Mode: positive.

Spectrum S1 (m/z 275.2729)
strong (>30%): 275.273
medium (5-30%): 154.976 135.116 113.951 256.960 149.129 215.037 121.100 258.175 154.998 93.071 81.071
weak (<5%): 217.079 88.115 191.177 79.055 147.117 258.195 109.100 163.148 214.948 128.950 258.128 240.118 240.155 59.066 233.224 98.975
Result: Tentative composition C20H35+. Another ion of the same compound would help confirm this. Retention 3.5 min.

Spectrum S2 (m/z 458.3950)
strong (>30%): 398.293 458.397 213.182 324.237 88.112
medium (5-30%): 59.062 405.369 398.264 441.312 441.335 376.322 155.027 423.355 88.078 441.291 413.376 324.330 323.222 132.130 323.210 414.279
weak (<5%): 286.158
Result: Precursor loses CH3NO to 413.376. Low-mass fragments fit 88.112 C5H14N+. Retention 3.7 min.

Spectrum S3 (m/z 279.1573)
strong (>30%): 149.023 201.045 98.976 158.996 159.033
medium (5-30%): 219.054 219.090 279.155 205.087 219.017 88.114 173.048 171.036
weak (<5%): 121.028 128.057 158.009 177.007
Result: Likely calcium adduct ion: CaC10H27N2O4+. (p = 0.73). Retention 3.7 min.

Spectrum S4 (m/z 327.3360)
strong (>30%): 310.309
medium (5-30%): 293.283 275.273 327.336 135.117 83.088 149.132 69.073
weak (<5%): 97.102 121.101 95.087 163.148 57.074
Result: C20H43N2O+; most likely C20H42N2O as [M+H]+. No structure assigned. (p = 0.87). Retention 3.5 min.
Fragment ions: 327.336 C20H43N2O+ precursor; 310.309 C20H40NO+; 149.132 C11H17+; 135.117 C10H15+; 121.101 C9H13+

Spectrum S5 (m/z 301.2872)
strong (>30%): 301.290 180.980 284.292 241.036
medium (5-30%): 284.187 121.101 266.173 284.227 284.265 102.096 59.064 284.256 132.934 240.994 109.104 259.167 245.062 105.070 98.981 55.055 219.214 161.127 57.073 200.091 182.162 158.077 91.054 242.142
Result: Tentative composition C22H37+. May be an in-source fragment. Retention 3.8 min.

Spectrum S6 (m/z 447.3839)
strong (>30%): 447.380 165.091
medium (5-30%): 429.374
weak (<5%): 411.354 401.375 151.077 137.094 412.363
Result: [M+H]+ of C29H50O3; a weak lead is Tocopherylquinone, CC1=C(C)C(=O)C(CCC(C)(O)CCCC(C)CCCC(C)CCCC(C)C)=C(C)C1=O or something close to it. (p = 0.54). Retention 3.8 min.
Fragment ions: 447.380 C29H51O3+ precursor; 429.374 C29H49O2+; 401.375 C28H49O+; 165.091 C10H13O2+
Ranked candidates for C29H50O3 [M+H]+: 0.54 Tocopherylquinone, CC1=C(C)C(=O)C(CCC(C)(O)CCCC(C)CCCC(C)CCCC(C)C)=C(C)C1=O; 0.05 13-hydroxy-alpha-tocopherol, Cc1c(C)c2c(c(C)c1O)CCC(C)(CCCC(C)CCCC(C)CCCC(C)CO)O2; 0.03 CC1=C(C)C2(O)OC(C)(CCCC(C)CCCC(C)CCCC(C)C)CCC2=C(C)C1=O; 0.03 Cc1c(C)c2c(c(C)c1O)CCC(C)(CCCC(C)CCCC(C)CCCC(C)(C)O)O2; 0.03 CC1=C(C)C2=C(CCC(C)(CCCC(C)CCCC(C)CCCC(C)C)O2)C(C)(O)C1=O; 0.32 none of these

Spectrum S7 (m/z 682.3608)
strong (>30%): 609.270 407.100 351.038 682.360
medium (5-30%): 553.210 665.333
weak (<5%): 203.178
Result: Formula candidates: C44H48N3O4+ 0.15. Precursor loses NH3 to 665.333. Retention 3.3 min.

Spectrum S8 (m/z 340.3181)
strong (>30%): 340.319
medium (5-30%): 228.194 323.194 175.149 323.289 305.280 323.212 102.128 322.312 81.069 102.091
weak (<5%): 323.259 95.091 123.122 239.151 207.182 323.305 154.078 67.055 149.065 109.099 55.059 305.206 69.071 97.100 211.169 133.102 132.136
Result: Ion formula C21H42NO2+; adduct and structure open. A better scan would help confirm this. Retention 3.3 min.

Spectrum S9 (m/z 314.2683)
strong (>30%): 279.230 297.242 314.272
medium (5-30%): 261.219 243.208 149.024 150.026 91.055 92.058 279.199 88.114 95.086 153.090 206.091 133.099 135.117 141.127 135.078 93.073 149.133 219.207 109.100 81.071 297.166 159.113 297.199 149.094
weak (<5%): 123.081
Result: Formula candidates: C18H36NO3+ 0.90. The first would be C18H35NO3 as [M+H]+. Assuming C18H36NO3+: fragment formulas: 297.242 C18H33O3+, 279.230 C18H31O2+, 153.090 C9H13O2+, 149.133 C11H17+, 141.127 C9H17O+, 135.117 C10H15+, 123.081 C8H11O+, 95.086 C7H11+. Precursor loses NH3 to 297.242. Retention 3.9 min.

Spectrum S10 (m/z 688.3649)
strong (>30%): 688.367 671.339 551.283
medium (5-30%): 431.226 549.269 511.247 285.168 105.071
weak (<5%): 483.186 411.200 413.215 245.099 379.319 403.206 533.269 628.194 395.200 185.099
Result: Precursor loses NH3 to 671.339. Retention 3.6 min.

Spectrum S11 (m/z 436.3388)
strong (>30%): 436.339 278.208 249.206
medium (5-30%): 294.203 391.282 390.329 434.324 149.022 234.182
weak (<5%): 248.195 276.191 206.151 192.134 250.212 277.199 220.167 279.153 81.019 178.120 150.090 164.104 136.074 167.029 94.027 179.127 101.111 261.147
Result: Tentative composition C26H46NO4+. A better scan would help confirm this. Retention 3.8 min.

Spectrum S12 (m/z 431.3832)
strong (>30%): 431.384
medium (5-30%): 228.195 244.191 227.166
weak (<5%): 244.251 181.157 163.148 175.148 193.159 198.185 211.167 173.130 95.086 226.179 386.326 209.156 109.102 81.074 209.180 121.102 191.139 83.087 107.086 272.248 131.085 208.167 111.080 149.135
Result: Formula candidates: C24H51N2O4+ 0.37. Precursor loses C2H7N to 386.326. Low-mass fragments fit 163.148 C12H19+, 131.085 C10H11+, 121.102 C9H13+, 107.086 C8H11+. Retention 3.3 min.

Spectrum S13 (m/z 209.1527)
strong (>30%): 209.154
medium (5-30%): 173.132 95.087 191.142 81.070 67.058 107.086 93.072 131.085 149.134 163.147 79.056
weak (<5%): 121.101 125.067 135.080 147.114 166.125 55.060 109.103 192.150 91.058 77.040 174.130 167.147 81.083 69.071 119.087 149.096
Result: Ion formula C13H21O2+; adduct and structure open. A better scan would help confirm this. Retention 3.3 min.

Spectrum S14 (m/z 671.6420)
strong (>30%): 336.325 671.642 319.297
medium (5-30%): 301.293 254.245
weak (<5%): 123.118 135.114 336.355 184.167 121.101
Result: A weak lead: FA 22:2 amide, C22H41NO, [2M+H]+. Another ion of the same compound would help confirm this. (p = 0.71). Retention 3.8 min.
Fragment ions: 671.642 C44H83N2O2+ precursor; 336.325 C22H42NO+

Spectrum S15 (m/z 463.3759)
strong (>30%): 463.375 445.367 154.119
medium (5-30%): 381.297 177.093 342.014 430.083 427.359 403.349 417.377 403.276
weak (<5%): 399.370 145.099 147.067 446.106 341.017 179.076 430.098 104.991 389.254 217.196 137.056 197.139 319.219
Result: Tentative composition C29H51O4+. Retention 3.5 min.

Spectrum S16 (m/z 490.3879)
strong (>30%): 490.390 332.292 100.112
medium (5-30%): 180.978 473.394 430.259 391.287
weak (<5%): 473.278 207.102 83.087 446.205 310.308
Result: C30H52NO4+; most likely C30H51NO4 as [M+H]+. No structure assigned. A better scan would help confirm this. (p = 0.76). Retention 3.5 min.
Fragment ions: 490.390 C30H52NO4+ precursor; 207.102 C12H15O3+; 100.112 C6H14N+

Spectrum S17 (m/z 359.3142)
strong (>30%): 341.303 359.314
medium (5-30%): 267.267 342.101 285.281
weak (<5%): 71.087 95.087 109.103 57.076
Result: A weak lead: MG 18:0, C21H42O4, [M+H]+. A better scan would help confirm this. (p = 0.60). Retention 3.7 min.
Fragment ions: 359.314 C21H43O4+ precursor; 341.303 C21H41O3+; 267.267 C18H35O+

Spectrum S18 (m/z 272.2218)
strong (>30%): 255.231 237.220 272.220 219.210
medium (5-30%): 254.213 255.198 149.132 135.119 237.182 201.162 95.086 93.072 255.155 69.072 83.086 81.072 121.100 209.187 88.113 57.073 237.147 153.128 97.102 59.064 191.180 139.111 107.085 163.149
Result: Tentative composition C15H30NO3+. Another ion of the same compound would help confirm this. Some main peaks are unassigned, so the spectrum may be mixed. Retention 3.8 min.

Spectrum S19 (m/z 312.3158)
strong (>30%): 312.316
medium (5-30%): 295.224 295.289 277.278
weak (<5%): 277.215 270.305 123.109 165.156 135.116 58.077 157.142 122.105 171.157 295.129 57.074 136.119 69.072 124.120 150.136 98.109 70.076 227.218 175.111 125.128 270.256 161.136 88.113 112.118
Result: Tentative composition C20H40NO+. What was isolated is the M+2 isotope of that ion. Retention 3.5 min.

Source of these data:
Source: Homo sapiens
Strain: GSC 8-11
Material: cultured cells
Genotype: ACADM knockdown (shACADM4)
Project: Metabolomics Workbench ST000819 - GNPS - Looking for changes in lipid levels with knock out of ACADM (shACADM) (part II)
Tags: Metabolomics Workbench, ST000819, MS analysis
